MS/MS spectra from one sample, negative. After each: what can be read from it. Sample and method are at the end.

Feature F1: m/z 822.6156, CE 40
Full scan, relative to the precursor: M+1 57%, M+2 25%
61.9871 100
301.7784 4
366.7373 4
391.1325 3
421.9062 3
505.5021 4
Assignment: Ion formula probably C45H90ClNO7P-. This ion alone may not settle the call. Retention time: 509 s.

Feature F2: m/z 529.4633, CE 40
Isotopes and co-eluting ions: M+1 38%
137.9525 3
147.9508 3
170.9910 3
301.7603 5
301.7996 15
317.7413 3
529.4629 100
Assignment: Ion formula probably C35H61O3-. A better scan would help confirm this. Retention time: 512 s.

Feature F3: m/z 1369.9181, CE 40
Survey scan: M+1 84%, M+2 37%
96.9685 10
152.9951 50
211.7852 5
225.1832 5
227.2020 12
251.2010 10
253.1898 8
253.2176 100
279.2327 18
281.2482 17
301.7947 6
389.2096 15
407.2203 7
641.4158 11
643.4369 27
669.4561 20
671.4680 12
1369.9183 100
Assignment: Ion formula probably C75H135O17P2-. Class: Glycerophospholipids. Retention time: 510 s.
Peaks:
  96.9685: H2O4P-
  152.9951: C3H6O5P-
  227.2020: C14H27O2-
  251.2010: C16H27O2-
  253.2176: C16H29O2-
  279.2327: C18H31O2-
  281.2482: C18H33O2-
  389.2096: C19H34O6P-
  407.2203: C19H36O7P-
  1369.9183: C75H135O17P2- (precursor)

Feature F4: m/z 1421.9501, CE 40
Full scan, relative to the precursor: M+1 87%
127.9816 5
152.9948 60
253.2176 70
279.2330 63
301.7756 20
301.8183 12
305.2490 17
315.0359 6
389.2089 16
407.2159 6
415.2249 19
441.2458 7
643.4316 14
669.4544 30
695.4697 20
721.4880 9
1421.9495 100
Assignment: Ion formula probably C79H139O17P2-. Class: Glycerophospholipids. Retention time: 513 s.
Peaks:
  152.9948: C3H6O5P-
  253.2176: C16H29O2-
  279.2330: C18H31O2-
  305.2490: C20H33O2-
  389.2089: C19H34O6P-
  415.2249: C21H36O6P-
  1421.9495: C79H139O17P2- (precursor)

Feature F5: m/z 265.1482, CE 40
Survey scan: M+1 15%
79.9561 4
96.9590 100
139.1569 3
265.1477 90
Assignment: Ion formula probably C12H25O4S-. Retention time: 510 s.

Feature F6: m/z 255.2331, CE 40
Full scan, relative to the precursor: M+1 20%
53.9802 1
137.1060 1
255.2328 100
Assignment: Ion formula probably C16H31O2-. A better scan would help confirm this. Retention time: 512 s.

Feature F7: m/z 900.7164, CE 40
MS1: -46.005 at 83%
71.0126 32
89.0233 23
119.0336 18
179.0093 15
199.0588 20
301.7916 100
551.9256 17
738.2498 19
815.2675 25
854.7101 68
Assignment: Ion formula probably C51H98NO11-. Much of the strong signal is not assigned to this ion. Retention time: 508 s.

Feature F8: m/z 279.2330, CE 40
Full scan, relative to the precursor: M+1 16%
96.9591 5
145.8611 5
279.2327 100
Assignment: Ion formula probably C18H31O2-. A better scan would help confirm this. Retention time: 513 s.

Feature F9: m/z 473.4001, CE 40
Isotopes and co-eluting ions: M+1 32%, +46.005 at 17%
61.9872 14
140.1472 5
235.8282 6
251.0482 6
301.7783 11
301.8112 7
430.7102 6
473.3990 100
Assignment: Ion formula probably C31H53O3-. A better scan would help confirm this. Retention time: 513 s.

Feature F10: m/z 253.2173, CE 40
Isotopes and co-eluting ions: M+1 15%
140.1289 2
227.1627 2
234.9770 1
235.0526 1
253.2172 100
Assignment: Ion formula C16H29O2-; adduct and structure open. A better scan would help confirm this. Retention time: 510 s.

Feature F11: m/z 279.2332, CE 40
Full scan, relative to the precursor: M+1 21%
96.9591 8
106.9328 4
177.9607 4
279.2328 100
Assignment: Ion formula probably C18H31O2-. Possibly formed in the source. Retention time: 509 s.

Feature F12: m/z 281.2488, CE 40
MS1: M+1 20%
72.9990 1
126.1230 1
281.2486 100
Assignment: Ion formula probably C18H33O2-. A better scan would help confirm this. Retention time: 512 s.

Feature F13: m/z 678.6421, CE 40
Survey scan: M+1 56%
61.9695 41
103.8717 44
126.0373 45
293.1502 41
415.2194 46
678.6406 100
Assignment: Ion formula probably C43H84NO4-. A better scan would help confirm this. Much of the strong signal is not assigned to this ion. Retention time: 515 s.

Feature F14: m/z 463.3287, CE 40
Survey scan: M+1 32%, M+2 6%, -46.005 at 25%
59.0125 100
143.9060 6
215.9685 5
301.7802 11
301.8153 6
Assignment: Ion formula probably C24H47O8-. A better scan would help confirm this. Retention time: 512 s.

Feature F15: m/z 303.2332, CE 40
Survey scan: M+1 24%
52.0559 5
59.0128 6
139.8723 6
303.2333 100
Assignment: Ion formula probably C20H31O2-. Retention time: 512 s.

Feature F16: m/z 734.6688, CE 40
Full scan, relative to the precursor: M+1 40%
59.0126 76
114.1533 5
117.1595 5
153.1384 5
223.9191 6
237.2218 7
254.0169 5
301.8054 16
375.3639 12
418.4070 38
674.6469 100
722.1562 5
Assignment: Ion formula probably C46H88NO5-. A better scan would help confirm this. Retention time: 515 s.

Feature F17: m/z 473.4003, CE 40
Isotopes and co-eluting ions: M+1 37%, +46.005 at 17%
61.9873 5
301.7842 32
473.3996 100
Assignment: Ion formula probably C31H53O3-. A better scan would help confirm this. Retention time: 508 s.

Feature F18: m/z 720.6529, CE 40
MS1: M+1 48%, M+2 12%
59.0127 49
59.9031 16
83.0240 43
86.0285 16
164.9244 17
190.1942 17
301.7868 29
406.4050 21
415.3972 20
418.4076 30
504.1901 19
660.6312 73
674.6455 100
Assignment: Ion formula probably C45H86NO5-. A better scan would help confirm this. Retention time: 515 s.

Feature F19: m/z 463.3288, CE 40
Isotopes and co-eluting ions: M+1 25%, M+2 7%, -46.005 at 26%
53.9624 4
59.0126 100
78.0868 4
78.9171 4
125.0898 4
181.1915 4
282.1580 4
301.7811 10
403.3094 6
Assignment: Ion formula probably C24H47O8-. A better scan would help confirm this. Retention time: 508 s.

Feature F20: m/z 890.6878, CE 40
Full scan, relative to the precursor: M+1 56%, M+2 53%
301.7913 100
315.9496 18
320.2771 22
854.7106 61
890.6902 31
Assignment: Ion formula probably C49H97NO10P-. A better scan would help confirm this. Much of the strong signal is not assigned to this ion. Retention time: 511 s.

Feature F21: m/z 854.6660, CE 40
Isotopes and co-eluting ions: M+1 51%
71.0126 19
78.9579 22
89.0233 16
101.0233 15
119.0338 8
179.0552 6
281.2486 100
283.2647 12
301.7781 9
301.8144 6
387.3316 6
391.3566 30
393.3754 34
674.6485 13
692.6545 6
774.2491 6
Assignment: Probably PE 44:2, C49H94NO8P, as [M-H]-. Retention time: 512 s.
Peaks:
  281.2486: C18H33O2-
  283.2647: C18H35O2-
  391.3566: C26H47O2-
  692.6545: C44H86NO4-

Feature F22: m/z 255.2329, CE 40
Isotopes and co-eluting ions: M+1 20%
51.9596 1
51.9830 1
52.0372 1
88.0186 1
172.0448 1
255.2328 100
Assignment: Ion formula probably C16H31O2-. A better scan would help confirm this. Retention time: 517 s.

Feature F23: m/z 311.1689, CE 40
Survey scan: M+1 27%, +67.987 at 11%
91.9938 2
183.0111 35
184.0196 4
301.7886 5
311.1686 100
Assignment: Ion formula probably C17H27O3S-. Retention time: 509 s.
Structure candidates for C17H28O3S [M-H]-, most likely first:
  4-undecan-3-ylbenzenesulfonic acid, CCCCCCCCC(CC)c1ccc(S(=O)(=O)O)cc1 (35%)
  C11-LAS, CCCCCCC(CCCC)c1ccc(S(=O)(=O)O)cc1 (5%)
  4-undecylbenzenesulfonic acid, CCCCCCCCCCCc1ccc(S(=O)(=O)O)cc1 (4%)
  something else (56%)
Peaks:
  183.0111: C8H7O3S-
  184.0196: C8H8O3S-•
  311.1686: C17H27O3S- (precursor)

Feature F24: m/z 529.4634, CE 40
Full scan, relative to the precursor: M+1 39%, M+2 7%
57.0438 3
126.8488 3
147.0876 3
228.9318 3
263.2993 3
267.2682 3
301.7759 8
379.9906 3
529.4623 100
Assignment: Ion formula probably C35H61O3-. A better scan would help confirm this. Retention time: 516 s.

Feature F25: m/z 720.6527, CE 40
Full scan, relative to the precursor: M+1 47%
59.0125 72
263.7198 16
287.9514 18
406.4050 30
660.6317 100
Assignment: Ion formula C45H86NO5-; adduct and structure open. Retention time: 509 s.

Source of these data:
Organism or sample type: Homo sapiens
Mass spectrometer: Thermo Q Exactive HF hybrid Orbitrap
Strain: A549
Treatment: mock infection (DMEM only)
Material: A549 cells
Time: 4 days
Study: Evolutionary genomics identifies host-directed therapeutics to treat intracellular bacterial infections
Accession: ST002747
